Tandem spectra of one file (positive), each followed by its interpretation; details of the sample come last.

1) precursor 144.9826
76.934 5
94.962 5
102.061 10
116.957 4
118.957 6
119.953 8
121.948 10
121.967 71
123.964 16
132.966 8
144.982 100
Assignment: Best ion formula, uncertain: C5H2N2NaS+. A better scan would help confirm this. It comes off at 731 s.

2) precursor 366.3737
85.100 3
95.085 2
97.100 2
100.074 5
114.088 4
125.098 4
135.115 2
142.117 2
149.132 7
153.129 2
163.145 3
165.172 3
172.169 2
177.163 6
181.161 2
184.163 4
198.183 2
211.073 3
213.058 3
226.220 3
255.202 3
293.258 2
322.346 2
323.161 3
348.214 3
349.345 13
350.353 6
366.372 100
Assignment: Best ion formula, uncertain: C24H48NO+. It comes off at 733 s.

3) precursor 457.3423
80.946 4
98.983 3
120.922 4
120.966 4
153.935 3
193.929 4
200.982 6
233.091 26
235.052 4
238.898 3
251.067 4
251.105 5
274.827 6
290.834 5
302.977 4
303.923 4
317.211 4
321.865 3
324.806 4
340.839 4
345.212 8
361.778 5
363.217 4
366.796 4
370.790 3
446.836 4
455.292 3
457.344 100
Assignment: [M+Na]+ of C24H51O4P; best candidate, uncertain: Tris(2-ethylhexyl)phosphate, CCCCC(CC)COP(=O)(OCC(CC)CCCC)OCC(CC)CCCC. It comes off at 740 s.

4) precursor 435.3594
90.977 4
98.985 100 H4O4P+
113.134 19
116.996 11
229.092 4
229.120 5
235.997 5
253.883 4
357.354 4
414.229 6
426.524 4
Assignment: [M+H]+ of C24H51O4P; best candidate, uncertain: Tris(2-ethylhexyl)phosphate, CCCCC(CC)COP(=O)(OCC(CC)CCCC)OCC(CC)CCCC. A better scan would help confirm this. It comes off at 741 s.
Ranked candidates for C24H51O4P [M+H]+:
Tris(2-ethylhexyl)phosphate, CCCCC(CC)COP(=O)(OCC(CC)CCCC)OCC(CC)CCCC, p=0.52
other, p=0.48

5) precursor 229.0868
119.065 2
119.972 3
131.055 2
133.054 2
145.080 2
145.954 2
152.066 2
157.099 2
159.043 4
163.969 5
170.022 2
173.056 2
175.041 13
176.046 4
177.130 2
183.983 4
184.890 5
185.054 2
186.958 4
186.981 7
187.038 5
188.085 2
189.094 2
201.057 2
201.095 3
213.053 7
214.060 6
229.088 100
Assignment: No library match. No formula scored well. Losses from the precursor: C3H6 to 187.038. It comes off at 744 s.

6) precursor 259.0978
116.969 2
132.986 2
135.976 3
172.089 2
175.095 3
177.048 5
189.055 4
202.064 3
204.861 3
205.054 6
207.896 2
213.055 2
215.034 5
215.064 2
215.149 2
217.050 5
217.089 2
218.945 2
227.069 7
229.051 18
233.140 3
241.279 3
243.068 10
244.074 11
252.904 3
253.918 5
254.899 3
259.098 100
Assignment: Best ion formula, uncertain: C15H15O4+. It comes off at 745 s.

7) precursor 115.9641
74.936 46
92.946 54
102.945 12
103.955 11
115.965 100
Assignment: Reads as inorganic or metal-containing ion. It comes off at 746 s.

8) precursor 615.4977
81.070 6 C6H9+
83.085 3 C6H11+
95.082 3
119.086 3 C9H11+
121.102 5 C9H13+
123.119 3
137.132 3 C10H17+
145.100 3 C11H13+
147.116 4 C11H15+
149.133 3 C11H17+
161.134 4
173.133 5 C13H17+
189.163 3 C14H21+
244.215 3
261.222 7 C18H29O+
261.258 3 C19H33+
333.243 4 C21H33O3+
335.258 12 C21H35O3+
336.264 6
337.276 25 C21H37O3+
338.273 4
339.297 4
503.370 3 C31H51O5+ loss of C8H16
523.466 3
541.466 3 C36H61O3+ loss of C3H6O2
597.486 14 C39H65O4+ loss of H2O
598.481 4
615.500 100 C39H67O5+ (precursor)
Assignment: Likely formula C39H66O5 ([M+H]+, ion C39H67O5+). It comes off at 751 s.

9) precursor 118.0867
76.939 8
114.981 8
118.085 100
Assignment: Best ion formula, uncertain: C5H12NO2+. A better scan would help confirm this. It comes off at 755 s.

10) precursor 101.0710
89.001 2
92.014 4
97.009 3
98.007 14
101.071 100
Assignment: Best ion formula, uncertain: C4H9N2O+. It comes off at 762 s.

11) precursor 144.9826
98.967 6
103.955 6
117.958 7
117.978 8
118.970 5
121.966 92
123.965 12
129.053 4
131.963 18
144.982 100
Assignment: Reads as inorganic or metal-containing ion. It comes off at 763 s.

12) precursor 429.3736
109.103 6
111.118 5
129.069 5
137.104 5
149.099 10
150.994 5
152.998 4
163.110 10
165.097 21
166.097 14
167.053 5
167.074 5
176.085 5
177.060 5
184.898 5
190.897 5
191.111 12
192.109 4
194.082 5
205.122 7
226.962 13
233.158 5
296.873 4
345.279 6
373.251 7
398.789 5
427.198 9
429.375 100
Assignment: The ion is C29H49O2+. A better scan would help confirm this. It comes off at 764 s.

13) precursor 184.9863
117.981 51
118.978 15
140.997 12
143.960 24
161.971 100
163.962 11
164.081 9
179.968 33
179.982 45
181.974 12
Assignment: Reads as inorganic or metal-containing ion. It comes off at 769 s.

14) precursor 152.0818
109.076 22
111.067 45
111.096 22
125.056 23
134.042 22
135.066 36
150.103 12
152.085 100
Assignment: Best ion formula, uncertain: C7H10N3O+. A better scan would help confirm this. It comes off at 770 s.

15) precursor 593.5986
309.322 11
310.312 100 C20H40NO+
311.320 22
327.339 29 C20H43N2O+
328.340 8
335.262 6
593.599 43 C38H77N2O2+ (precursor)
Assignment: [M+H]+ of C38H76N2O2; probably CCCCCCCCCCCCCCCCCC(=O)NCCNC(=O)CCCCCCCCCCCCCCCCC or a near isomer. Likely class: Fatty Acyls. It comes off at 775 s.
Ranked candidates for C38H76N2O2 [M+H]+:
CCCCCCCCCCCCCCCCCC(=O)NCCNC(=O)CCCCCCCCCCCCCCCCC, p=0.73
other, p=0.27

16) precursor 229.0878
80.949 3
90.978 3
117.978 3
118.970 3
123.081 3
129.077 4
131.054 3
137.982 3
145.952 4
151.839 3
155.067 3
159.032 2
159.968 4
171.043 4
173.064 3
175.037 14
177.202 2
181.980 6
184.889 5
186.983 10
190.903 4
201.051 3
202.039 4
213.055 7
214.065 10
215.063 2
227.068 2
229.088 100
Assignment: The ion is C14H13O3+. A better scan would help confirm this. It comes off at 777 s.

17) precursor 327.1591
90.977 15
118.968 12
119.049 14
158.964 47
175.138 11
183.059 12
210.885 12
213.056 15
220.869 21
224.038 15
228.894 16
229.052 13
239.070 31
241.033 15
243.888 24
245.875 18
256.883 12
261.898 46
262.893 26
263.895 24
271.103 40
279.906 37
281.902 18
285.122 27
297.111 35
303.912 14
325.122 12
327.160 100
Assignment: Best ion formula, uncertain: C20H23O4+. A better scan would help confirm this. Some main peaks are unassigned, so the spectrum may be mixed. It comes off at 779 s.

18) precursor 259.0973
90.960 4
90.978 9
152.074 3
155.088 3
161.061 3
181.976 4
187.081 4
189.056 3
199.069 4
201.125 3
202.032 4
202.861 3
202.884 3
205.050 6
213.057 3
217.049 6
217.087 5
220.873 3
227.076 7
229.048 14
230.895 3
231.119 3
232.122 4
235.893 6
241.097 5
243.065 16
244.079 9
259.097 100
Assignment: Best ion formula, uncertain: C15H15O4+. It comes off at 780 s.

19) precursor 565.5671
281.296 15 C18H37N2+
282.280 100 C18H36NO+
283.283 17
299.308 18 C18H39N2O+
309.329 13 C20H41N2+
310.311 85 C20H40NO+
311.314 19
327.338 23 C20H43N2O+
565.567 90 C36H73N2O2+ (precursor)
Assignment: [M+H]+ of C36H72N2O2; probably N-[2-(hexadecanoylamino)ethyl]octadecanamide, CCCCCCCCCCCCCCCCCC(=O)NCCNC(=O)CCCCCCCCCCCCCCC or a near isomer. Likely class: Fatty Acyls. It comes off at 785 s.
Ranked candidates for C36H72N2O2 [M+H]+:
N-[2-(hexadecanoylamino)ethyl]octadecanamide, CCCCCCCCCCCCCCCCCC(=O)NCCNC(=O)CCCCCCCCCCCCCCC, p=0.73
other, p=0.27

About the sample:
Species: Citrus sinensis
MS platform: maXis 4G
Preparation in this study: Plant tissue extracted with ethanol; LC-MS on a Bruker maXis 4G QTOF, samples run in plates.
Hlb disease rating: 1.5
Genotype: rootstock: Swingle
Health: Survivor
Material: Budwood
Strain: Hamlin
Dataset: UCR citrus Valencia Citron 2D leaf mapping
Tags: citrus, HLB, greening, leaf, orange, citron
